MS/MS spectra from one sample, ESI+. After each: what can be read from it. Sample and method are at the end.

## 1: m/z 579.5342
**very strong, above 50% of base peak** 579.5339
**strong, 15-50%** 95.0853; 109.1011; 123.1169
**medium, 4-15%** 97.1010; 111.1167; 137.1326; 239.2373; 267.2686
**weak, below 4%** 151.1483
Fragments: 123.1169 C9H15+, 109.1011 C8H13+, 95.0853 C7H11+. Tentative composition C37H71O4+. Eluted at 1730 s.

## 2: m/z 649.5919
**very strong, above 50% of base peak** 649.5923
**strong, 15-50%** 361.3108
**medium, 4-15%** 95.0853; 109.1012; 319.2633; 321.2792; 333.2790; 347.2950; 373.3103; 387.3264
A weak lead: CE 18:2, C45H76O2, [M+H]+. Eluted at 1721 s.

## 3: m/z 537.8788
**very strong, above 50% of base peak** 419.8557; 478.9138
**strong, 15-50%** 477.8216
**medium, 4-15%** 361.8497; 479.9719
Reads as inorganic or metal-containing ion. A better scan would help confirm this. Eluted at 1741 s.

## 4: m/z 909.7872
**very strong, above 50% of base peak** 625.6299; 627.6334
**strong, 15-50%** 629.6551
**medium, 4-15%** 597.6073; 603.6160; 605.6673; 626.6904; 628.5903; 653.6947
Ion C57H106NaO6+, likely [M+Na]+ of C57H106O6; structure open. A better scan would help confirm this. Eluted at 1739 s.

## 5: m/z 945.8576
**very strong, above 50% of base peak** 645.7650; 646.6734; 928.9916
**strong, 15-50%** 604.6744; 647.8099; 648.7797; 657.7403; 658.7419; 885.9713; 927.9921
Tentative composition C59H113N2O6+. This ion alone may not settle the call. Eluted at 1739 s.

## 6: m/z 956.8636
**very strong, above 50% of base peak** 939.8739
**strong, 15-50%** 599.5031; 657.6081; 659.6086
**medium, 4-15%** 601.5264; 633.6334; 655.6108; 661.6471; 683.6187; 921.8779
Assigned ions: 683.6187 C42H83O6+, 661.6471 C44H85O3+, 633.6334 C46H81+, 599.5031 C39H67O4+. Ion formula C61H114NO6+; adduct and structure open. Class: Glycerolipids. Eluted at 1743 s.

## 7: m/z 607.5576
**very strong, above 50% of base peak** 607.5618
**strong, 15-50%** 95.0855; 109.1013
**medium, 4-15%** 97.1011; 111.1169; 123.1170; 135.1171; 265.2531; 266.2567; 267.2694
Low-mass fragments fit 123.1170 C9H15+, 111.1169 C8H15+, 109.1013 C8H13+, 97.1011 C7H13+, 95.0855 C7H11+. Formula candidates: C39H76O2P+ 0.09. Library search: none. Eluted at 1735 s.

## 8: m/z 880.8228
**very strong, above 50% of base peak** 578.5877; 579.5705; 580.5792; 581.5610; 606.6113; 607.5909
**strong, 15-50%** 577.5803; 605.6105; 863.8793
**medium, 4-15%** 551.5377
Tentative composition C55H108NO6+. The selected precursor is its M+2 isotope peak. Eluted at 1737 s.

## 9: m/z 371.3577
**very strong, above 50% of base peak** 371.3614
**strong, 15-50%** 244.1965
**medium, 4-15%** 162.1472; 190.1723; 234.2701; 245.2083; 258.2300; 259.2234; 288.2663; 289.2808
No formula scored well. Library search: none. Eluted at 1725 s.

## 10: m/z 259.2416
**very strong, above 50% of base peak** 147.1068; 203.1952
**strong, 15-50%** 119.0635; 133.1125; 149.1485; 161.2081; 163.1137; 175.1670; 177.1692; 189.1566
Ion formula C19H31+; adduct and structure open. A better scan would help confirm this. Much of the strong signal is not assigned to this ion. Eluted at 1720 s.

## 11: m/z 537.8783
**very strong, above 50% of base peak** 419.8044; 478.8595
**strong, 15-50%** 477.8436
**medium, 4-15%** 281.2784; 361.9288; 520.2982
Reads as inorganic or metal-containing ion. Eluted at 1720 s.

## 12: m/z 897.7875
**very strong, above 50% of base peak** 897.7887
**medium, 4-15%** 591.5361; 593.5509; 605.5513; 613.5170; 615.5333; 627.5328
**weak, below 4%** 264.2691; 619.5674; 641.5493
Ion C56H106NaO6+, likely [M+Na]+ of C56H106O6; structure open. Class: Glycerolipids. Eluted at 1749 s.

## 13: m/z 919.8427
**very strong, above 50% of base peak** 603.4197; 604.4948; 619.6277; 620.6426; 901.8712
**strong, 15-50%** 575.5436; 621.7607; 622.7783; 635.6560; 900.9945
Tentative composition C57H111N2O6+. This ion alone may not settle the call. Eluted at 1729 s.

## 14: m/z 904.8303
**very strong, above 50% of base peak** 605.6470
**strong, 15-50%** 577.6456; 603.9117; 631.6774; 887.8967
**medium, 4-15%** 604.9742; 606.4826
Tentative composition C57H110NO6+. Eluted at 1723 s.

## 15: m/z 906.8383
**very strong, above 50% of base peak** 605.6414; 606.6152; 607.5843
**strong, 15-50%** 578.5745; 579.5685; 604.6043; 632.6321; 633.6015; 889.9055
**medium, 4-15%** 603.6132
Ion formula C57H110NO6+; adduct and structure open. The selected precursor is its M+2 isotope peak. Eluted at 1726 s.

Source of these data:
Organism: Homo sapiens
Acquired on: LTQ Velos ETD
This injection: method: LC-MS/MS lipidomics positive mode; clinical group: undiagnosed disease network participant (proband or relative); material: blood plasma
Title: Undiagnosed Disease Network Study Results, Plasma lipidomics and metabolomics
